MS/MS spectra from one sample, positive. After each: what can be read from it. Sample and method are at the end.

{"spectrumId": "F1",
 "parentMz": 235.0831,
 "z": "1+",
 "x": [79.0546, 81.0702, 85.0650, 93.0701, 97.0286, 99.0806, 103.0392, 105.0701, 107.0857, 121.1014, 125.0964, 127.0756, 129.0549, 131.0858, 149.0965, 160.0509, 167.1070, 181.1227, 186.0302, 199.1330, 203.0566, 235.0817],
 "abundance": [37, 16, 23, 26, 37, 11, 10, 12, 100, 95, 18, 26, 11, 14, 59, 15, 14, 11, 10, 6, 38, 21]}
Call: Fragments with one fitting formula: 131.0858 C10H11+, 129.0549 C6H9O3+, 127.0756 C7H11O2+, 125.0964 C8H13O+, 105.0701 C8H9+, 103.0392 C4H7O3+, 99.0806 C6H11O+, 97.0286 C5H5O2+, 93.0701 C7H9+, 85.0650 C5H9O+, 81.0702 C6H9+, 79.0546 C6H7+. Observed at 259 s.

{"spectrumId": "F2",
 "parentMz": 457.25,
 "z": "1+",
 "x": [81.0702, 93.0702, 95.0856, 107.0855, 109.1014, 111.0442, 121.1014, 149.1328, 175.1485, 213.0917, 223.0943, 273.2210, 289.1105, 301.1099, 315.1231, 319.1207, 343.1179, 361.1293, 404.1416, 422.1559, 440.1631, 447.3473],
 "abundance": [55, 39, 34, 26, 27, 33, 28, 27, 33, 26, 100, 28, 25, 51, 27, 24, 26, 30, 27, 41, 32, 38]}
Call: Fragments with one fitting formula: 149.1328 C11H17+, 121.1014 C9H13+, 111.0442 C6H7O2+, 109.1014 C8H13+, 107.0855 C8H11+, 95.0856 C7H11+, 93.0702 C7H9+, 81.0702 C6H9+. Observed at 260 s.

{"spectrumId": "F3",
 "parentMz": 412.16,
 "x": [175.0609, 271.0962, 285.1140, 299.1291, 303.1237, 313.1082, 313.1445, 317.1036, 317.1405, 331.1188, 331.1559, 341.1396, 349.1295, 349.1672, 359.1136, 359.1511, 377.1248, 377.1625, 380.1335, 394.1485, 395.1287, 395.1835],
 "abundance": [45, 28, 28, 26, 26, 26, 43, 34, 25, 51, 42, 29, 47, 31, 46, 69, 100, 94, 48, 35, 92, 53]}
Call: Unknown. Observed at 271 s.

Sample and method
Source given for the study: environmental samples
Mass spectrometer: Q Exactive
Material: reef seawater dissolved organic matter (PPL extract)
Extract: solid-phase extraction (PPL)
Setting: coral reef, Moorea
Dataset: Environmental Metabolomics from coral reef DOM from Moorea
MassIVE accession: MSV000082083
